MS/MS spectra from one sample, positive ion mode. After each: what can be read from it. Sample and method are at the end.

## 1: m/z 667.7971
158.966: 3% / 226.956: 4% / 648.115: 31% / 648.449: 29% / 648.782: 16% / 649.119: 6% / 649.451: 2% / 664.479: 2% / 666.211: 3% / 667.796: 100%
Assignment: Likely inorganic or metal-containing ion. A better scan would help confirm this. tR 666 s.

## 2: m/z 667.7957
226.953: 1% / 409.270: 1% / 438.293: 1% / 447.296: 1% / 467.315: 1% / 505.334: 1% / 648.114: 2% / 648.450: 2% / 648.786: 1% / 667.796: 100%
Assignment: Likely inorganic or metal-containing ion. A better scan would help confirm this. tR 670 s.

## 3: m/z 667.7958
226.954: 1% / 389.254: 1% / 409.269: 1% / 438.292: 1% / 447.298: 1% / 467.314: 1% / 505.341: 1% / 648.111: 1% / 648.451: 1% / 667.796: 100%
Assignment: Likely inorganic or metal-containing ion. A better scan would help confirm this. tR 671 s.

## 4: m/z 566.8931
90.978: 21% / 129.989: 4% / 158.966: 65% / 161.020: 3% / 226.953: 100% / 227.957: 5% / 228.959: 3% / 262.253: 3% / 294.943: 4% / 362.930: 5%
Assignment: Likely inorganic or metal-containing ion. tR 673 s.

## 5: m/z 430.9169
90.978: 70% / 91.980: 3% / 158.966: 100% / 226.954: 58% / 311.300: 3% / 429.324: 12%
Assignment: Reads as salt cluster ion (C6H6O12Na7+). tR 675 s.

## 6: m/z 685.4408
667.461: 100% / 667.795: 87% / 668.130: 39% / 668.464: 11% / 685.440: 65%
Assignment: Ion formula C42H63NaO4P+; adduct and structure open. Another ion of the same compound would help confirm this. Some main peaks are unassigned, so the spectrum may be mixed. tR 682 s.

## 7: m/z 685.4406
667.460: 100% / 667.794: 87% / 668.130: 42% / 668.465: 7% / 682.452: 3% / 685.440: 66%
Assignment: Tentative composition C42H63NaO4P+. Another ion of the same compound would help confirm this. Some main peaks are unassigned, so the spectrum may be mixed. tR 683 s.

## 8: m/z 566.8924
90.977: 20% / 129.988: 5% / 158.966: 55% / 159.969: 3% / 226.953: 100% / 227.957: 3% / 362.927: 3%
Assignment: Likely inorganic or metal-containing ion. tR 685 s.

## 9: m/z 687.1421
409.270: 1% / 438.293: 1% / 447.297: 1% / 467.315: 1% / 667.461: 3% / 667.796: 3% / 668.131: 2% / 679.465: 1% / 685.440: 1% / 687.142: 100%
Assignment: Likely inorganic or metal-containing ion. A better scan would help confirm this. tR 689 s.

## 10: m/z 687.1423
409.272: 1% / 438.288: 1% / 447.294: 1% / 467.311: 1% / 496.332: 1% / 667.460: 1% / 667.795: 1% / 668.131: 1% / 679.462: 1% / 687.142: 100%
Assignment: Likely inorganic or metal-containing ion. A better scan would help confirm this. tR 691 s.

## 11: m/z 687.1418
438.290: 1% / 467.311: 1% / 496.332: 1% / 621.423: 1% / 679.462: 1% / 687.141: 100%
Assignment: Likely inorganic or metal-containing ion. A better scan would help confirm this. tR 696 s.

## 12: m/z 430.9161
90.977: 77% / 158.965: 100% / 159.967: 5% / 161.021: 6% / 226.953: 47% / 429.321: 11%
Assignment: Likely inorganic or metal-containing ion. tR 706 s.

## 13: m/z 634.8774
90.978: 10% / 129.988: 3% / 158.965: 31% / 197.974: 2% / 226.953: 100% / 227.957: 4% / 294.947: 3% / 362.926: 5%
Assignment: Likely inorganic or metal-containing ion. tR 710 s.

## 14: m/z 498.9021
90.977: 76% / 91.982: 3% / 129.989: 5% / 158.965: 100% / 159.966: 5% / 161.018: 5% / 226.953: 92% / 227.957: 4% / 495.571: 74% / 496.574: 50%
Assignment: Likely inorganic or metal-containing ion. tR 714 s.

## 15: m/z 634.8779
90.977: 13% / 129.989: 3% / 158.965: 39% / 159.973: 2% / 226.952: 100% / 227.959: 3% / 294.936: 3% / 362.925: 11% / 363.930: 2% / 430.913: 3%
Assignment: Likely inorganic or metal-containing ion. tR 714 s.

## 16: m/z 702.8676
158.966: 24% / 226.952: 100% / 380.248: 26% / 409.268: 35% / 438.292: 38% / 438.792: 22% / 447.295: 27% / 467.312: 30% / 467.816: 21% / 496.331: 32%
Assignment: Reads as salt cluster ion (C7H14O21P2Na9+). A better scan would help confirm this. tR 715 s.

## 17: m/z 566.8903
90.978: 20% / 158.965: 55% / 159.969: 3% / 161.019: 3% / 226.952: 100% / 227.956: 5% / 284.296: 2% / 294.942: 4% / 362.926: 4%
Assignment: Likely inorganic or metal-containing ion. tR 716 s.

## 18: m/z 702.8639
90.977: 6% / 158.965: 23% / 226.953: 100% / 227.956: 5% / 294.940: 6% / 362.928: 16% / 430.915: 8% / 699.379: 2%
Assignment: Reads as salt cluster ion (C7H14O21P2Na9+). A better scan would help confirm this. tR 731 s.

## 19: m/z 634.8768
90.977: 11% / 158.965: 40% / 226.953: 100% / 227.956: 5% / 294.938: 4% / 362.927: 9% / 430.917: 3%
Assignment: Likely inorganic or metal-containing ion. tR 731 s.

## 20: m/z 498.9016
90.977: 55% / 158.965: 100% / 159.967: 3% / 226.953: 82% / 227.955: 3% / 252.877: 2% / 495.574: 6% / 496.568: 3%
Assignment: Reads as salt cluster ion (C7H3O10F6Na6+). tR 733 s.

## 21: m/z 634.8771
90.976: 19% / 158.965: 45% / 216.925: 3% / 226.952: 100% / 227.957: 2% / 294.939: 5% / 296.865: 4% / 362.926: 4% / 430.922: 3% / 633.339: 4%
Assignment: Likely inorganic or metal-containing ion. tR 734 s.

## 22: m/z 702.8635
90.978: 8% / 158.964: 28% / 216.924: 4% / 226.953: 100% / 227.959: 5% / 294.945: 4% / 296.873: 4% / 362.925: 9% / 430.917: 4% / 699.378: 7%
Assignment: Reads as salt cluster ion (C7H14O21P2Na9+). A better scan would help confirm this. tR 734 s.

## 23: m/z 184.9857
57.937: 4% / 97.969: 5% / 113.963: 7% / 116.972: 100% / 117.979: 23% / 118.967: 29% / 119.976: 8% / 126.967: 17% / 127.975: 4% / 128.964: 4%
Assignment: Likely inorganic or metal-containing ion. tR 736 s.

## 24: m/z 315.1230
84.960: 9% / 105.034: 32% [C7H5O+ benzoyl] / 149.060: 100% [C9H9O2+ from *CCOC(=O)c1ccccc1] / 150.062: 8% / 156.887: 4% / 174.901: 15% / 192.912: 16% / 202.896: 4% / 210.922: 8% / 266.913: 8%
Assignment: Likely Diethylene glycol dibenzoate, O=C(OCCOCCOC(=O)c1ccccc1)c1ccccc1 (C18H18O5, [M+H]+). A better scan would help confirm this. tR 749 s.
Chance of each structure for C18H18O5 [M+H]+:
- Diethylene glycol dibenzoate, O=C(OCCOCCOC(=O)c1ccccc1)c1ccccc1 (74%)
- other (26%)

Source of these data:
Organism or sample type: Homo sapiens
Instrument: impact
Clinical group: healthy
Material: feces
Extract: methanol-water (1:1)
Method: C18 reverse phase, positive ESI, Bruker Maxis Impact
Dataset: SEED Grants - - Fecal
